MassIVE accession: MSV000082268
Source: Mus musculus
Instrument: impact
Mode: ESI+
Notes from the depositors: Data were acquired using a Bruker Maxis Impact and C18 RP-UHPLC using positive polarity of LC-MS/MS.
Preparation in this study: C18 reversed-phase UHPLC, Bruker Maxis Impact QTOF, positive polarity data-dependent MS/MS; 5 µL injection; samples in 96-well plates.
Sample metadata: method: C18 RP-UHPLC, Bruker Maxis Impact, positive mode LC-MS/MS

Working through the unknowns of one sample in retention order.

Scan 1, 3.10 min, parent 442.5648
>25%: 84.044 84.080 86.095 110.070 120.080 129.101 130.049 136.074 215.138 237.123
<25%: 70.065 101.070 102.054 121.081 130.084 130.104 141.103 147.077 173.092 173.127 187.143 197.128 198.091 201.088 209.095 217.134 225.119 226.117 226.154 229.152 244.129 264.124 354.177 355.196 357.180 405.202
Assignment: Fragments with one fitting formula: 130.049 C5H8NO3+, 102.054 C4H8NO2+, 101.070 C4H9N2O+, 86.095 C5H12N+, 84.080 C5H10N+, 84.044 C4H6NO+, 70.065 C4H8N+. Commonly read as 86.095 (leucine or isoleucine immonium), 84.080 (lysine or pipecolate immonium), 84.044 (glutamate or glutamine fragment), though other structures fit.

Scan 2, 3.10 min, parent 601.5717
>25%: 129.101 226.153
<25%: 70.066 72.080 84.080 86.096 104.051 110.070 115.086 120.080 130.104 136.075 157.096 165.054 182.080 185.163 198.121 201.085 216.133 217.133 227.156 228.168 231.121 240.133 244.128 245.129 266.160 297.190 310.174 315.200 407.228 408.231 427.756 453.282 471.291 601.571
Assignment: Fragments with one fitting formula: 110.070 C5H8N3+, 84.080 C5H10N+.

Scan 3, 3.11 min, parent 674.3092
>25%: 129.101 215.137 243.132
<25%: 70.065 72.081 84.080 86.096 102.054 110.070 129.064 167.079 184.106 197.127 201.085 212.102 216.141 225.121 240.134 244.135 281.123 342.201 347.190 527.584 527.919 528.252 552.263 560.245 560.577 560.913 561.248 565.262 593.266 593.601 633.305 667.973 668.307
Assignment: Fragments with one fitting formula: 110.070 C5H8N3+, 86.096 C5H12N+.

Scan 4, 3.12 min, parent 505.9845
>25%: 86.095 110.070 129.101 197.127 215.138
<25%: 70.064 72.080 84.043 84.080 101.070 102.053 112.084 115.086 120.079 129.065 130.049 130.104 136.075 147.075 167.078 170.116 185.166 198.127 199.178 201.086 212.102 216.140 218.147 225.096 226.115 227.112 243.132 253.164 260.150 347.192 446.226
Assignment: Fragments with one fitting formula: 147.075 C5H11N2O3+, 130.049 C5H8NO3+, 129.065 C5H9N2O2+, 115.086 C5H11N2O+, 110.070 C5H8N3+, 101.070 C4H9N2O+, 86.095 C5H12N+, 84.080 C5H10N+, 84.043 C4H6NO+, 72.080 C4H10N+, 70.064 C4H8N+. Commonly read as 110.070 (histidine immonium), 86.095 (leucine or isoleucine immonium), 84.080 (lysine or pipecolate immonium), though other structures fit.

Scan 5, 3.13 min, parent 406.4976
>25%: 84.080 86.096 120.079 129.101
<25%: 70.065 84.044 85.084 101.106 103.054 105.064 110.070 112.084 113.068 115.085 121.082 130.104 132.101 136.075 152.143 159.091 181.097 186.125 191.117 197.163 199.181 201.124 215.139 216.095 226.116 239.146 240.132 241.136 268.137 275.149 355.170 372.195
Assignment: Fragments with one fitting formula: 110.070 C5H8N3+, 86.096 C5H12N+, 84.080 C5H10N+. Commonly read as 86.096 (leucine or isoleucine immonium), 84.080 (lysine or pipecolate immonium), though other structures fit.

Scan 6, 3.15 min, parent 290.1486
>25%: 159.090 [C10H11N2+] 160.075 [C10H10NO+] 202.085 [C12H12NO2+ (loss of C3H8N2O)]
<25%: 99.055 115.053 129.099 130.064 [C9H8N+] 132.080 [C9H10N+] 142.064 143.072 144.040 145.051 158.096 161.078 170.059 [C11H8NO+] 185.105 203.088 219.112 253.164
Assignment: [M+H]+ of C15H19N3O3; probably COC(=O)C(Cc1c[nH]c2ccccc12)NC(=O)C(C)N or a near isomer. Class: Carboxylic acids and derivatives.
Ranked candidates for C15H19N3O3 [M+H]+: COC(=O)C(Cc1c[nH]c2ccccc12)NC(=O)C(C)N: 0.77; not listed: 0.23

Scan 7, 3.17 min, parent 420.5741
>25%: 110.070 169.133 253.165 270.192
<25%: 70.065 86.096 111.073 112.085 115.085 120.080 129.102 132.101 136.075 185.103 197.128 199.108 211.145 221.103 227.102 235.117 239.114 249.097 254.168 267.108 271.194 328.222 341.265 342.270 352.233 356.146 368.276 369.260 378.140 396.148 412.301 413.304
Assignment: Fragments with one fitting formula: 110.070 C5H8N3+, 86.096 C5H12N+, 70.065 C4H8N+. Commonly read as 110.070 (histidine immonium), though other structures fit.

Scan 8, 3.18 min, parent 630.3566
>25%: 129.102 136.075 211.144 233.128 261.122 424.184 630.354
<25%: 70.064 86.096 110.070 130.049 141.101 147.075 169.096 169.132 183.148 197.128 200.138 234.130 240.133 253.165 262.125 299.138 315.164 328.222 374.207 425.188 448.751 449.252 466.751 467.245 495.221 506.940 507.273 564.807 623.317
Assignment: Fragments with one fitting formula: 130.049 C5H8NO3+, 110.070 C5H8N3+, 86.096 C5H12N+, 70.064 C4H8N+. Commonly read as 110.070 (histidine immonium), 86.096 (leucine or isoleucine immonium), 70.064 (proline immonium), though other structures fit.
